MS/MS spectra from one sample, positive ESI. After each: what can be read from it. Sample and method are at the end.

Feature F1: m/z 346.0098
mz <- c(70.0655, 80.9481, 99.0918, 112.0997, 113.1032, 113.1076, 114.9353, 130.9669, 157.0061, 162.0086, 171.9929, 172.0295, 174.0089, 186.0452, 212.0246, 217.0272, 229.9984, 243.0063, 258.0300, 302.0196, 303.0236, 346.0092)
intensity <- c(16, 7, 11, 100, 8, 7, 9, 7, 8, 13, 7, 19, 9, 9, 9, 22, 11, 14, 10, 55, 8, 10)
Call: Mass differences fit CO2 to 302.0196. Low-mass fragments fit 113.1076 C6H13N2+, 99.0918 C5H11N2+, 70.0655 C4H8N+. No formula scored well. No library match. Observed at 4.2 min.

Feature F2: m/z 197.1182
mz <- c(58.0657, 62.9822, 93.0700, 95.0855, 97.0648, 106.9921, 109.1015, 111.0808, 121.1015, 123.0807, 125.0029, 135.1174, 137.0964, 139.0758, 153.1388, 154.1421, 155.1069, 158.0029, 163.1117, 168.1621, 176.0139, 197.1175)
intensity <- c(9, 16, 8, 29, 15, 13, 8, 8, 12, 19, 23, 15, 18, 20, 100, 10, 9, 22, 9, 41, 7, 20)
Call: Ion C11H17O3+, likely [M+H]+ of C11H16O3; structure open. Some main peaks are unassigned, so the spectrum may be mixed. Observed at 4.3 min.

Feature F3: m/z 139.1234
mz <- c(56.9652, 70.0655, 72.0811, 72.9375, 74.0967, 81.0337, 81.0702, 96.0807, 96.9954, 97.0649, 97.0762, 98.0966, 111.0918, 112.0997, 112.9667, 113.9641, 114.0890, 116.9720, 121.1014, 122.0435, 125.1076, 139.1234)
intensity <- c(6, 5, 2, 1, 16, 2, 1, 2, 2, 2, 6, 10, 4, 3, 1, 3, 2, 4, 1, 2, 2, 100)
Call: Best ion formula, uncertain: C8H15N2+. The call may need more than this one scan. Observed at 4.3 min.
Peak assignments: 139.1234 precursor; 125.1076 C7H13N2+ (loss of CH2); 111.0918 C6H11N2+ (loss of C2H4); 98.0966 C6H12N+ (loss of C2H3N); 97.0762 C5H9N2+ (loss of C3H6); 96.0807 C6H10N+ (loss of C2H5N); 81.0702 C6H9+ (loss of C2H6N2); 74.0967 C4H12N+ (loss of C4H3N); 72.0811 C4H10N+ (loss of C4H5N); 70.0655 C4H8N+ (loss of C4H7N)

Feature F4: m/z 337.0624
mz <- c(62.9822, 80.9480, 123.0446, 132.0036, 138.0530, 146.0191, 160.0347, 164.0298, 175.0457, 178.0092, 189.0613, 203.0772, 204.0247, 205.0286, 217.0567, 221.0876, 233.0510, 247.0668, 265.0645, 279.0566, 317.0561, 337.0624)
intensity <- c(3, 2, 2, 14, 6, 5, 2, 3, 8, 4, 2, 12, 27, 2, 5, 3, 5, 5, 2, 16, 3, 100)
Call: Mass differences fit HF to 317.0561. Low-mass fragments fit 123.0446 C7H7O2+. No formula scored well. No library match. Observed at 4.3 min.

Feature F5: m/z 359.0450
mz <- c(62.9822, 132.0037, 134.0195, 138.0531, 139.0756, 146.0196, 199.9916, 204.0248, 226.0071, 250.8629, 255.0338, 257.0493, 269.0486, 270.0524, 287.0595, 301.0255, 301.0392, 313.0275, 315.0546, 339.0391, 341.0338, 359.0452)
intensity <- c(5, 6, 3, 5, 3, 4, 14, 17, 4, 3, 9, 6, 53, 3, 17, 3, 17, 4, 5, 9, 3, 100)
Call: Candidate ion formulas, none certain: C15H11N4O5S+ 0.64. If right, neutral C15H10N4O5S, [M+H]+. Assuming C15H11N4O5S+: fragment formulas: 341.0338 C15H9N4O4S+, 315.0546 C14H11N4O3S+, 301.0392 C13H9N4O3S+, 287.0595 C13H11N4O2S+, 269.0486 C13H9N4OS+, 257.0493 C12H9N4OS+, 146.0196 C3H4N3O4+. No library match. Observed at 4.3 min.

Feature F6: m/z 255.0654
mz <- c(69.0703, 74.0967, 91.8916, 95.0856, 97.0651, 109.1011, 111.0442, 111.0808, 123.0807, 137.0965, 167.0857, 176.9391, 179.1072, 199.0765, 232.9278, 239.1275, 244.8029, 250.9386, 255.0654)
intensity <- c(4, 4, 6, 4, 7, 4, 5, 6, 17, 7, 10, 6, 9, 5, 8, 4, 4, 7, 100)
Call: Ion formula C15H11O4+; adduct and structure open. Observed at 4.4 min.

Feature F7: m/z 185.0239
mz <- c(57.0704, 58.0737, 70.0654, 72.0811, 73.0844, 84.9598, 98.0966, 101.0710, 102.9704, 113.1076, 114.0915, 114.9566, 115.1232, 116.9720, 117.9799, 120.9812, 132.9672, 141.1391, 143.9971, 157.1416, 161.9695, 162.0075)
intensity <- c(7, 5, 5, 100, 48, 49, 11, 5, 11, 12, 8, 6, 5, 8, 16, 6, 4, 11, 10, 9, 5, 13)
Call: Reads as inorganic or metal-containing ion. A better scan would help confirm this. Observed at 4.4 min.

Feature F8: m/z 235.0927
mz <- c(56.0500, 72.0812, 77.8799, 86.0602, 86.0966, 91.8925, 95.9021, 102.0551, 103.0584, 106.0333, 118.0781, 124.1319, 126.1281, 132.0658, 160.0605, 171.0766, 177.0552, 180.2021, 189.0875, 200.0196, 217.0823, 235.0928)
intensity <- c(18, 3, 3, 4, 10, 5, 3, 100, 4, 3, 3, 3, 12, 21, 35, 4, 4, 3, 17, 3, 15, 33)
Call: [M+H]+ of C8H14N2O6; best candidate, uncertain: Ethylenediaminetriacetic acid, O=C(O)CNCCN(CC(=O)O)CC(=O)O. Class: Carboxylic acids and derivatives. Observed at 4.4 min.
Chance of each structure for C8H14N2O6 [M+H]+: Ethylenediaminetriacetic acid, O=C(O)CNCCN(CC(=O)O)CC(=O)O (0.69); other (0.31)
Peak assignments: 235.0928 precursor; 217.0823 C8H13N2O5+ (loss of H2O); 189.0875 C7H13N2O4+ (loss of CH2O2); 160.0605 C6H10NO4+ (loss of C2H5NO2); 132.0658 C5H10NO3+; 102.0551 C4H8NO2+; 86.0966 C5H12N+; 56.0500 C3H6N+

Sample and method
Source: Rattus norvegicus
Acquired on: Q Exactive
Run details: sex: male
Title: Nicotine Feeding Response Metabolomics
Keywords: nicotine, untargetted metabolomics
